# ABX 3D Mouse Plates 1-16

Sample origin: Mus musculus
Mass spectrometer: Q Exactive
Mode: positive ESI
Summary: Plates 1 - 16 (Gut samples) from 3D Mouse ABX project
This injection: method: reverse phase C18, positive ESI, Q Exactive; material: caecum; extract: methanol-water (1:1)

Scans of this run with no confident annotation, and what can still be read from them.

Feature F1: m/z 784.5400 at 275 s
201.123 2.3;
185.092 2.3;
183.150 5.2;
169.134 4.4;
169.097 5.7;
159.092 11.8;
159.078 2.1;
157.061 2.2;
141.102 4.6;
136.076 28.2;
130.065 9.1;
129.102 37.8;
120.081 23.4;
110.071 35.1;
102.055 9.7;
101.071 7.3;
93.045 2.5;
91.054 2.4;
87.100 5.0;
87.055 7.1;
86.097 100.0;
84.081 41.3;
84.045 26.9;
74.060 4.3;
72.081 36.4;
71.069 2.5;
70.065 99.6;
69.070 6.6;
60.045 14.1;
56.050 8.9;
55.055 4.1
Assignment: Small ions: 159.092 C10H11N2+, 136.076 C8H10NO+, 130.065 C9H8N+, 129.102 C6H13N2O+, 120.081 C8H10N+, 110.071 C5H8N3+, 102.055 C4H8NO2+, 101.071 C4H9N2O+, 87.055 C3H7N2O+, 86.097 C5H12N+, 84.081 C5H10N+, 84.045 C4H6NO+, 72.081 C4H10N+, 70.065 C4H8N+, 69.070 C5H9+, 60.045 C2H6NO+, 56.050 C3H6N+.

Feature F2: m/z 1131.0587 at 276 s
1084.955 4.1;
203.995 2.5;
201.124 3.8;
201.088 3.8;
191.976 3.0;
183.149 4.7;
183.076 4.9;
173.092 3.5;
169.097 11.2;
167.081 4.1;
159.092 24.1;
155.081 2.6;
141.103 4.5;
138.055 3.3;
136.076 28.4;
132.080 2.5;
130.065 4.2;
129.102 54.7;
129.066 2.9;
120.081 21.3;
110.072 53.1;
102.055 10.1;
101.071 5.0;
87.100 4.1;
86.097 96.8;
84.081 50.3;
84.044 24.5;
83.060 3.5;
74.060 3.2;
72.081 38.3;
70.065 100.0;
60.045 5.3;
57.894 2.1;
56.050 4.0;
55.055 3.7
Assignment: Small ions: 159.092 C10H11N2+, 136.076 C8H10NO+, 120.081 C8H10N+, 110.072 C5H8N3+, 102.055 C4H8NO2+, 101.071 C4H9N2O+, 86.097 C5H12N+, 84.081 C5H10N+, 84.044 C4H6NO+, 72.081 C4H10N+, 70.065 C4H8N+, 60.045 C2H6NO+.

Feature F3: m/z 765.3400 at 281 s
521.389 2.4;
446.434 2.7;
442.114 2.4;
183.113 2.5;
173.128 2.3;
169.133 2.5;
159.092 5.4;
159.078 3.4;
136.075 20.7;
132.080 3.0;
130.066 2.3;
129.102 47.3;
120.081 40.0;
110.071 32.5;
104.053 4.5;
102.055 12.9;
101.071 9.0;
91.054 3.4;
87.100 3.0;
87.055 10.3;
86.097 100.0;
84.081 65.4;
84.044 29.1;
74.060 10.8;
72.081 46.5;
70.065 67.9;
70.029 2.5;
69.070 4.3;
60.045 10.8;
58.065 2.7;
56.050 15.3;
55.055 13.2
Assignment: Small ions: 159.092 C10H11N2+, 129.102 C6H13N2O+, 120.081 C8H10N+, 110.071 C5H8N3+, 102.055 C4H8NO2+, 101.071 C4H9N2O+, 87.055 C3H7N2O+, 86.097 C5H12N+, 84.081 C5H10N+, 84.044 C4H6NO+, 74.060 C3H8NO+, 72.081 C4H10N+, 70.065 C4H8N+, 60.045 C2H6NO+, 56.050 C3H6N+, 55.055 C4H7+.

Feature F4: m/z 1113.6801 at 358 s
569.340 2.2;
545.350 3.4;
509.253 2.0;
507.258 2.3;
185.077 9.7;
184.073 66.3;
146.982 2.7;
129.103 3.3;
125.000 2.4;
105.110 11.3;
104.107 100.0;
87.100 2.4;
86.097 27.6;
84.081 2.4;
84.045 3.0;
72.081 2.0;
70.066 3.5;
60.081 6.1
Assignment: Probably LPC 20:3, C28H52NO7P, as [2M+Na]+. Another ion of the same compound would help confirm this. (p = 0.79).
Peak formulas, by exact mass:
104.107 C5H14NO+
86.097 C5H12N+
60.081 C3H10N+

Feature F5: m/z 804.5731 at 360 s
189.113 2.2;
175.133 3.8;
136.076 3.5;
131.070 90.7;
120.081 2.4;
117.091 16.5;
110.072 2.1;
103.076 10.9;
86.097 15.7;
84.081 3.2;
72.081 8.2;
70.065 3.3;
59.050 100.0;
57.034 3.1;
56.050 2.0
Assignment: Best ion formula, uncertain: C39H82NO15+. (p = 0.69).
Ranked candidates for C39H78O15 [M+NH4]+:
11% CC(O)COC(C)COC(C)COC(C)COC(C)COC(C)COC(C)COC(C)COC(C)COC(C)COC(C)COC(C)COC(C)C(=O)O (in silico)
6% CC(O)COC(C)COC(C)COC(C)COC(C)COC(C)COC(C)COC(C)COC(C)COC(C)COC(C)COC(C)COCCC(=O)O
83% not listed
Peak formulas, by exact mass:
131.070 C6H11O3+
117.091 C6H13O2+
103.076 C5H11O2+
59.050 C3H7O+

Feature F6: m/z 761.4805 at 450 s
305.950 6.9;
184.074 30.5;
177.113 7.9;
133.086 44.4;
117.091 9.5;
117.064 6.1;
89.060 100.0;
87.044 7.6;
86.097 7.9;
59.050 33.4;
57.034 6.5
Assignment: Small ions: 133.086 C6H13O3+, 89.060 C4H9O2+, 87.044 C4H7O2+, 86.097 C5H12N+, 59.050 C3H7O+, 57.034 C3H5O+.
